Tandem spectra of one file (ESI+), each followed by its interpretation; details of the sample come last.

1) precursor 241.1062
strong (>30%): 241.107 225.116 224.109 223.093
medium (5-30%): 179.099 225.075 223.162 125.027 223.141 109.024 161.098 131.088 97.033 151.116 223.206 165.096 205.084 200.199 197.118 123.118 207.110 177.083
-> Neutral losses: CO2 to 197.118. Low-mass fragments fit 123.118 C9H15+. Retention 219 s.

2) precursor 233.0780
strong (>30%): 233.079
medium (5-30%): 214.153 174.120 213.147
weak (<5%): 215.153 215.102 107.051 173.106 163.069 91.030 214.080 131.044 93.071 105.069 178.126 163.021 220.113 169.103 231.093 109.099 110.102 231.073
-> Best ion formula, uncertain: C11H14NaO4+. This ion alone may not settle the call. Retention 224 s.

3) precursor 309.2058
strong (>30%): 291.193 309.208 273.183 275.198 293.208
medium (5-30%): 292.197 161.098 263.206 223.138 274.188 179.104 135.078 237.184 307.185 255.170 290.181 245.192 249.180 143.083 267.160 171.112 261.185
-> Best ion formula, uncertain: C18H29O4+. Retention 220 s.

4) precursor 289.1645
strong (>30%): 271.155 [C14H23O5+ (H2O lost)] 167.105 [C10H15O2+ (C4H10O4 lost)] 273.186 253.142 [C14H21O4+ (2 H2O lost)] 195.103 [C11H15O3+ (C3H10O3 lost)] 185.120
medium (5-30%): 225.148 [C13H21O3+ (CH2O2 + H2O lost)] 271.113 121.102 [C9H13+ (C5H12O6 lost)] 213.106 149.089 272.156 272.140 172.131 243.156 131.089 184.128 168.105 109.102 [C8H13+ (C6H12O6 lost)] 161.100 185.097 [C13H13O+ (CH12O5 lost)] 205.122 [C13H17O2+ (CH8O4 lost)]
-> Best ion formula, uncertain: C14H25O6+. Confidence 0.54. Retention 222 s.

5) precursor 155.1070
strong (>30%): 155.107 [precursor] 109.102 [C8H13+ (CH2O2 lost)] 95.085 [C7H11+ (C2H4O2 lost)]
medium (5-30%): 110.107 137.090 119.083 120.089 93.074 91.051 110.081 138.087 138.105 83.084 [C6H11+ (C3H4O2 lost)] 101.061 [C5H9O2+ (C4H6 lost)] 95.038 93.055 113.043 99.046 110.061 137.063 111.070
weak (<5%): 107.088
-> C9H15O2+; most likely C9H14O2 as [M+H]+. No structure assigned. Confidence 0.87. Retention 224 s.

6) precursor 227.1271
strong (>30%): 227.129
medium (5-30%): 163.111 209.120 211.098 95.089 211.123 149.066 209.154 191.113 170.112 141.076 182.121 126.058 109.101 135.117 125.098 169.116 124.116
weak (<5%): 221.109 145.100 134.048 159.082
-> Ion formula C12H19O4+; adduct and structure open. Retention 223 s.

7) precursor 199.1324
strong (>30%): 181.121 [C11H17O2+ (H2O lost)] 85.029 [C4H5O2+ (C7H14O lost)] 199.133 [precursor] 153.127 [C10H17O+ (CH2O2 lost)]
medium (5-30%): 135.120 182.127 163.108 95.085 [C7H11+ (C4H8O3 lost)] 181.089 86.024 97.103 [C7H13+ (C4H6O3 lost)] 145.106 182.155 109.064 [C7H9O+ (C4H10O2 lost)] 181.058 84.989
weak (<5%): 154.137 146.109
-> C11H19O3+; most likely C11H18O3 as [M+H]+. No structure assigned. Confidence 0.90. Retention 224 s.
Chance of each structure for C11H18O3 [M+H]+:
  0.13 4-(4-methylcyclohexyl)-4-oxobutanoic acid, CC1CCC(C(=O)CCC(=O)O)CC1
  0.07 2-hexyl-6-methyl-1,3-dioxin-4-one, CCCCCCC1OC(=O)C=C(C)O1
  0.03 CCCCCC(=O)CC1CCC(=O)O1 (in silico)
  0.77 something else

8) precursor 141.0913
strong (>30%): 95.086 [C7H11+ (CH2O2 lost)] 141.092 [precursor]
medium (5-30%): 123.085 93.071 [C7H9+ (CH4O2 lost)] 113.093 97.064 [C6H9O+ (C2H4O lost)] 123.049 95.059 95.047 91.052 124.087
weak (<5%): 124.067
-> C8H13O2+; most likely C8H12O2 as [M+H]+. No structure assigned. A better scan would help confirm this. Confidence 0.89. Retention 217 s.

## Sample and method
Organism: Homo sapiens
Mass spectrometer: maXis
Run details: treatment: decomposition of donor body outdoors; material: skin swab; method: reverse phase C18, positive ESI, maXis II; extract: 80% methanol; clinical group: deceased
Title: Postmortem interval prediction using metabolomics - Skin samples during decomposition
